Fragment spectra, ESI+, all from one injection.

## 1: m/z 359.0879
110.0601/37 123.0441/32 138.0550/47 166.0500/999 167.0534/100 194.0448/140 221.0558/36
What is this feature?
Tentative formulas, best first: C12H20N2NaO7S+, score 0.22. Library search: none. Retention 3.7 min.

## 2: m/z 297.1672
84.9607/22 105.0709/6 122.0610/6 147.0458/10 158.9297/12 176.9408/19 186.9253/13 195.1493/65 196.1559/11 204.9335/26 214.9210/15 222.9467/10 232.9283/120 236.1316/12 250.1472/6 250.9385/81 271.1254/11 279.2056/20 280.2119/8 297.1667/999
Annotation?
Likely inorganic or metal-containing ion. This scan alone may not settle the call. Retention 3.8 min.

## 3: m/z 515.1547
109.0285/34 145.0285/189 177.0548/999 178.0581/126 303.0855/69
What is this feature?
Likely formula C26H26O11 ([M+H]+, ion C26H27O11+). Likely class: Cinnamic acids and derivatives. Retention 3.7 min.
Possible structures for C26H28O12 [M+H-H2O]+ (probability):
- COc1cc(C=CC(=O)OC2C(O)C(O)C(O)C(OC(=O)C=Cc3ccc(O)c(OC)c3)C2O)ccc1O: 0.09
- COc1cc(C=CC(=O)OC2C(O)C(O)C(OC(=O)C=Cc3ccc(O)c(OC)c3)C(O)C2O)ccc1O: 0.06
- not listed: 0.85
Peaks:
- m/z 145.0285 C9H5O2+
- m/z 177.0548 C10H9O3+
- m/z 303.0855 C16H15O6+

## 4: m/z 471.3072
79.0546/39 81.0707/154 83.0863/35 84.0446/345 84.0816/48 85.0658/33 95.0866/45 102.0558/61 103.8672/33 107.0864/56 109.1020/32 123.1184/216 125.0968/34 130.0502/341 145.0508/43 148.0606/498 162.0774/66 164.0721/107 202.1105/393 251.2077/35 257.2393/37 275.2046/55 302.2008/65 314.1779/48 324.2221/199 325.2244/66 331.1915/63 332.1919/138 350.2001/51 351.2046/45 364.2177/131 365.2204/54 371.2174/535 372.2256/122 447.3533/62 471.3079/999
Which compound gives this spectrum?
Ion formula probably C24H43N2O7+. This scan alone may not settle the call. Retention 3.7 min.
Peaks:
- m/z 79.0546 C6H7+
- m/z 81.0707 C6H9+
- m/z 83.0863 C6H11+
- m/z 84.0446 C4H6NO+
- m/z 84.0816 C5H10N+
- m/z 85.0658 C5H9O+
- m/z 95.0866 C7H11+
- m/z 102.0558 C4H8NO2+
- m/z 107.0864 C8H11+
- m/z 109.1020 C8H13+
- m/z 125.0968 C8H13O+
- m/z 130.0502 C5H8NO3+
- m/z 148.0606 C5H10NO4+
- m/z 202.1105 C12H14N2O+•
- m/z 371.2174 C18H31N2O6+
- m/z 372.2256 C18H32N2O6+•
- m/z 471.3079 C24H43N2O7+ (precursor)

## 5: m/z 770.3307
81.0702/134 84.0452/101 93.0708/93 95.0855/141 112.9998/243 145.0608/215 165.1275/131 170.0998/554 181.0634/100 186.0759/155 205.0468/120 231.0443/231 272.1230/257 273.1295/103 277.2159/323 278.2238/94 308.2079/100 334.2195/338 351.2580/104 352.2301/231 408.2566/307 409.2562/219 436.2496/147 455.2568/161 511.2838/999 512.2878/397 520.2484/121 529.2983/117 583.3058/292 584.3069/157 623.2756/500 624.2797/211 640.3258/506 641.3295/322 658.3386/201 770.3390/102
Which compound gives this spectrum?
By mass alone: 145.0608 C5H9N2O3+, 95.0855 C7H11+, 93.0708 C7H9+, 84.0452 C4H6NO+, 81.0702 C6H9+. Formula: undetermined. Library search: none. Retention 3.7 min.

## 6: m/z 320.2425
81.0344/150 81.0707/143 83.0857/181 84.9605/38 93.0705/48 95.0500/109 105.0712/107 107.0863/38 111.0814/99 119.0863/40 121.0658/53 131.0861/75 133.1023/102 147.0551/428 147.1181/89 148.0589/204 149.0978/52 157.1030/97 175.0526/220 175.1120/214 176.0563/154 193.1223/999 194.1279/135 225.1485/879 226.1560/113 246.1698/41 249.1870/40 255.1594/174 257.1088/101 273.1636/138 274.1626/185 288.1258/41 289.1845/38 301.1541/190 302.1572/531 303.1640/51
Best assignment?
Ion formula probably C16H34NO5+. This spectrum alone may not be enough to confirm it. Much of the strong signal is not assigned to this ion. Retention 3.8 min.

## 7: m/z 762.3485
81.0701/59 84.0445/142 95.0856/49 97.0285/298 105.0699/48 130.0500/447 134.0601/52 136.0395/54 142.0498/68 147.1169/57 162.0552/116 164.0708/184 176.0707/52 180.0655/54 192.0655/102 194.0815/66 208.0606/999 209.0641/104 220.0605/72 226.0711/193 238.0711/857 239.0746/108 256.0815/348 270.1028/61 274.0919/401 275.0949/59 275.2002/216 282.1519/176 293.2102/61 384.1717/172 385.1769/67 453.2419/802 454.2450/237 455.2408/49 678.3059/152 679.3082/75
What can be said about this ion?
By mass alone: 147.1169 C11H15+, 142.0498 C6H8NO3+, 130.0500 C5H8NO3+, 84.0445 C4H6NO+, 81.0701 C6H9+. Formula: undetermined. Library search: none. Retention 3.8 min.

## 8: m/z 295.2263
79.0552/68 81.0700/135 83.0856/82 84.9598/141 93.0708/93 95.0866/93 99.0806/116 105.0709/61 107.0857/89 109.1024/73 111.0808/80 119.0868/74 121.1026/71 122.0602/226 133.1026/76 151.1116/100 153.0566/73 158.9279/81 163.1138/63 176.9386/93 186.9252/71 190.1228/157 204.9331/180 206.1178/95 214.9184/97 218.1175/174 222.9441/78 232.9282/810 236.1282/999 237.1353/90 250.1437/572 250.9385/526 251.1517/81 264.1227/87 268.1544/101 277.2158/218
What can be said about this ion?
The ion is C18H31O3+. This scan alone may not settle the call. Much of the strong signal is not assigned to this ion. Retention 3.8 min.

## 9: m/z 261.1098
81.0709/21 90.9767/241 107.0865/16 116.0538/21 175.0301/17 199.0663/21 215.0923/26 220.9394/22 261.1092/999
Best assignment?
Likely inorganic or metal-containing ion. Retention 3.7 min.

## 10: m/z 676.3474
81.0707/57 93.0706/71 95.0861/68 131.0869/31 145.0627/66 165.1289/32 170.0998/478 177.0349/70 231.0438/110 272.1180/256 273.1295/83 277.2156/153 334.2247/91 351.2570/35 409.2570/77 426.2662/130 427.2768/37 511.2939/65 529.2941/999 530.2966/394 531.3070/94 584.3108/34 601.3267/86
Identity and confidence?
By mass alone: 95.0861 C7H11+, 93.0706 C7H9+, 81.0707 C6H9+. Tentative formulas, best first: C34H55NNaO9S+, score 0.09. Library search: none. Retention 3.8 min.

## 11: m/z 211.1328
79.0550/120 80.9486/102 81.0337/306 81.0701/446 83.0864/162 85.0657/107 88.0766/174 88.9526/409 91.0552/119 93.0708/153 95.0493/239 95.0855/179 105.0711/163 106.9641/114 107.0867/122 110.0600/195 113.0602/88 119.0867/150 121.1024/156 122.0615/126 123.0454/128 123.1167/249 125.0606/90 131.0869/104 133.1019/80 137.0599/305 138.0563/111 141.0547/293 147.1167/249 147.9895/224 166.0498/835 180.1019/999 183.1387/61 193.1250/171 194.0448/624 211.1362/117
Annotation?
Likely formula C12H18O3 ([M+H]+, ion C12H19O3+). Retention 3.8 min.

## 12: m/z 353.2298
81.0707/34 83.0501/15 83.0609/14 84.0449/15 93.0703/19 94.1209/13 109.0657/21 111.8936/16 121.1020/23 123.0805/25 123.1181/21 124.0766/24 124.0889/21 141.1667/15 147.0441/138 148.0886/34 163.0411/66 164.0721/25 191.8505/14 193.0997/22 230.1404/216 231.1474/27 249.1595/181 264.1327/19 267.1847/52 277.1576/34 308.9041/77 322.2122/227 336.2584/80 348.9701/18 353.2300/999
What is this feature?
Ion formula probably C20H33O5+. This scan alone may not settle the call. Retention 3.8 min.

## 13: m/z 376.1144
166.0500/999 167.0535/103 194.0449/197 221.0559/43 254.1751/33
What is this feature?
Tentative formulas, best first: C17H18N3O7+, score 0.69. If right, neutral C17H17N3O7, [M+H]+. Under C17H18N3O7+: assigned ions: 221.0559 C10H9N2O4+, 194.0449 C9H8NO4+, 166.0500 C8H8NO3+. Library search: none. Retention 3.8 min.

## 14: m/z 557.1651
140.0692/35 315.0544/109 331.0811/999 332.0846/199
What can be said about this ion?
Likely formula C28H30O13 ([M+H-H2O]+, ion C28H29O12+). This scan alone may not settle the call. Retention 3.7 min.
Peaks:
- m/z 315.0544 C9H15O12+
- m/z 331.0811 C17H15O7+

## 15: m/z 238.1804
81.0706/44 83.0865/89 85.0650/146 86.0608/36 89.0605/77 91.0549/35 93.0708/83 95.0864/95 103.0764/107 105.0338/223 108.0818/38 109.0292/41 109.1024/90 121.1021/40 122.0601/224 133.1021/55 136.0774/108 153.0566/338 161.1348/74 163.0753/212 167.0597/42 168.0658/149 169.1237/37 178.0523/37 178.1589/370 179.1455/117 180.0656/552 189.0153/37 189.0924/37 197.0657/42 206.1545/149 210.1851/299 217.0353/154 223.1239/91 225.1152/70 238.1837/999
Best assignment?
Ion formula probably C14H24NO2+. This scan alone may not settle the call. Retention 3.8 min.

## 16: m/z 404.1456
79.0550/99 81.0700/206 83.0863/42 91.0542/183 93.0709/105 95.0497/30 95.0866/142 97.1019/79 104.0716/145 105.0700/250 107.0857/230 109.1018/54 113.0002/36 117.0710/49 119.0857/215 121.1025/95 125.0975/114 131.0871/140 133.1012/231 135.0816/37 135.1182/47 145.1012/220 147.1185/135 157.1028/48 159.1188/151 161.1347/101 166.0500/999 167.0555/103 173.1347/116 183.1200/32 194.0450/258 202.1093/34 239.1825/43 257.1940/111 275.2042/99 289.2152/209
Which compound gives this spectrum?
By mass alone: 145.1012 C11H13+, 133.1012 C10H13+, 119.0857 C9H11+, 109.1018 C8H13+, 107.0857 C8H11+, 105.0700 C8H9+, 104.0716 C4H10NO2+, 97.1019 C7H13+, 95.0866 C7H11+, 93.0709 C7H9+, 91.0542 C7H7+, 81.0700 C6H9+, 79.0550 C6H7+. Formula: undetermined. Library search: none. Retention 3.8 min.

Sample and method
Organism: Zea mays
Mass spectrometer: Q-Exactive
Preparation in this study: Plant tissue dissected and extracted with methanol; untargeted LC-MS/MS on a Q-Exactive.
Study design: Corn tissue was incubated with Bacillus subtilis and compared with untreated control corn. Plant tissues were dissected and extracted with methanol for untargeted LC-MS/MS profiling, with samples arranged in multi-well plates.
Material: corn plant tissue
Extract: methanol
Treatment: untreated control
Project: Corn-Bacillus Interaction V
